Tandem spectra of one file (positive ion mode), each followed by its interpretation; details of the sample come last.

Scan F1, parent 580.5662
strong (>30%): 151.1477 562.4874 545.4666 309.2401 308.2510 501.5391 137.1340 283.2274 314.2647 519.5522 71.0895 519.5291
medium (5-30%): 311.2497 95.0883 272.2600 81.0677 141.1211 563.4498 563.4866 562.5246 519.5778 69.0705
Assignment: Ion formula probably C37H74NO3+. Observed at 10.6 min.

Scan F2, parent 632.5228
strong (>30%): 597.4799 632.5239 [C39H70NO5+ (precursor)] 337.2745 [C21H37O3+] 615.4975 [C39H67O5+]
medium (5-30%): 335.2633 [C24H33N+•] 615.5250 [C39H69NO4+•] 261.2228 [C18H29O+] 361.2676 311.2553 311.2657 615.4229
weak (<5%): 333.2508 541.4456 161.1328 81.0711 287.2389 95.0872 137.1339 137.0956 107.0865 135.1201 133.1064
Assignment: Ion formula C39H70NO5+; adduct and structure open. Class: Glycerolipids. Confidence 1.00. Observed at 10.7 min.

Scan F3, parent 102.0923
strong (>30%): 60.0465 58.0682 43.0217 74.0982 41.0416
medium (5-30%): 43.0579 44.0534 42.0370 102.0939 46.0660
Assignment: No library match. Formula: undetermined. Mass differences fit CO to 74.0982, C3H6 to 60.0465. By mass alone: 46.0660 C2H8N+. Observed at 10.7 min.

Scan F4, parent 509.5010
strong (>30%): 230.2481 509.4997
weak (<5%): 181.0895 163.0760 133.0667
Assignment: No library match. Ranked ion formulas (unconfirmed): C32H65N2O2+, score 0.24. Observed at 10.7 min.

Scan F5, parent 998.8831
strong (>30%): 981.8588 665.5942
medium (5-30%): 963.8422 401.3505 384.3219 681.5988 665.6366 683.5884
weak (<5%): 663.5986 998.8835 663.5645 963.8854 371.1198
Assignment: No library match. Formula: undetermined. Mass differences fit NH3 to 981.8588, H2O + NH3 to 963.8422. Observed at 10.8 min.

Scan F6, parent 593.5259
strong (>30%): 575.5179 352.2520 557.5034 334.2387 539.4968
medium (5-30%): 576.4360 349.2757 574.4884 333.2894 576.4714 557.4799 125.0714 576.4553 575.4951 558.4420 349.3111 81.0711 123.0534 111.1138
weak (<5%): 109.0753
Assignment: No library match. Ranked ion formulas (unconfirmed): C36H69N2O4+, score 0.87. The first would be C36H68N2O4 as [M+H]+. If C36H69N2O4+: fragments: 575.5179 C36H67N2O3+, 557.5034 C36H65N2O2+, 539.4968 C36H63N2O+, 352.2520 C20H34NO4+, 349.3111 C23H41O2+, 349.2757 C22H37O3+, 333.2894 C21H37N2O+, 125.0714 C6H9N2O+, 81.0711 C6H9+. Mass differences fit H2O to 575.5179, 2 H2O to 557.5034, 3 H2O to 539.4968. Observed at 10.8 min.

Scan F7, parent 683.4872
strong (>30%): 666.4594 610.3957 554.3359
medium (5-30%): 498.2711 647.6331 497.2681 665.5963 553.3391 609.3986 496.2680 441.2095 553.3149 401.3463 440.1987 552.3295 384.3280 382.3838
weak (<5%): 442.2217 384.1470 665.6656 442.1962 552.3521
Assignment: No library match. Ranked ion formulas (unconfirmed): C37H67N2O9+, score 0.28. Mass differences fit NH3 to 666.4594. Observed at 10.9 min.

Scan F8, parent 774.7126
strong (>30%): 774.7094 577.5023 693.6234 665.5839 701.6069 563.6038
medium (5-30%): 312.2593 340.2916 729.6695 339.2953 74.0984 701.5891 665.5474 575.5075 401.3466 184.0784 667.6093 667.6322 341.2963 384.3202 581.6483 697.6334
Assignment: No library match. Formula: undetermined. Observed at 11.0 min.

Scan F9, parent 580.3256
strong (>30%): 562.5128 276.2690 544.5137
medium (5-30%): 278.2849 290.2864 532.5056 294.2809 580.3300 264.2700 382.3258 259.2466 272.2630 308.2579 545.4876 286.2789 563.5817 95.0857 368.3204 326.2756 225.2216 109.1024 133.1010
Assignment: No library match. Formula: undetermined. By mass alone: 109.1024 C8H13+, 95.0857 C7H11+. Observed at 11.1 min.

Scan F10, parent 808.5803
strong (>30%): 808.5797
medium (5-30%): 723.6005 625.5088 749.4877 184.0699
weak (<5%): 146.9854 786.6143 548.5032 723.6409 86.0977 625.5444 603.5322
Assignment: Ion formula probably C44H84NNaO8P+. This ion alone may not settle the call. Observed at 11.2 min.

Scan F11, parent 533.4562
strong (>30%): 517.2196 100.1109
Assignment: Ion formula probably C32H62NaO4+. This ion alone may not settle the call. Observed at 11.2 min.

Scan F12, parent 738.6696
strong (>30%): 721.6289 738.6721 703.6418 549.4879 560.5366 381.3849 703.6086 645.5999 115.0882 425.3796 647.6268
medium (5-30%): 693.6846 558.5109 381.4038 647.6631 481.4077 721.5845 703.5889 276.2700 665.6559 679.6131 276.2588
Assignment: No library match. Formula: undetermined. Observed at 11.2 min.

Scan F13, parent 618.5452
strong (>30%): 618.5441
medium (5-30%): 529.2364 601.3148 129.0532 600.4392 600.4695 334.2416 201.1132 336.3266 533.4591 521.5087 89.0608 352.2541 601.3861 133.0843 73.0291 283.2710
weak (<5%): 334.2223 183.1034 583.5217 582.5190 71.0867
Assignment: Ion formula C37H73NNaO4+; adduct and structure open. This ion alone may not settle the call. Observed at 11.2 min.

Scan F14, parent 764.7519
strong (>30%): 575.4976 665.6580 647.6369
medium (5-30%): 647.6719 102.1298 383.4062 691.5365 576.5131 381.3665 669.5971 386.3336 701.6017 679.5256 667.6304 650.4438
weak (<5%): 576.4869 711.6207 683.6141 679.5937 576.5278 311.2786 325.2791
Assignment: Ion formula probably C49H98NO4+. Observed at 11.3 min.

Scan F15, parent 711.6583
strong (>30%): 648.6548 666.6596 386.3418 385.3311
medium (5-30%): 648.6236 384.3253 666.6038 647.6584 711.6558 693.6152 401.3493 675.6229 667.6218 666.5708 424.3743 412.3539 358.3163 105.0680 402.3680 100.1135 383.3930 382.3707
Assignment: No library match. Ranked ion formulas (unconfirmed): C43H87N2O5+, score 0.11. Mass differences fit C2H7N to 666.6038. By mass alone: 100.1135 C6H14N+. Observed at 11.3 min.

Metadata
Source given for the study: unidentified soil organisms
MS platform: TripleTOF 5600
Material: soil
Method: positive mode, TripleTOF 5600
Project: Nitrogen deposition soil samples
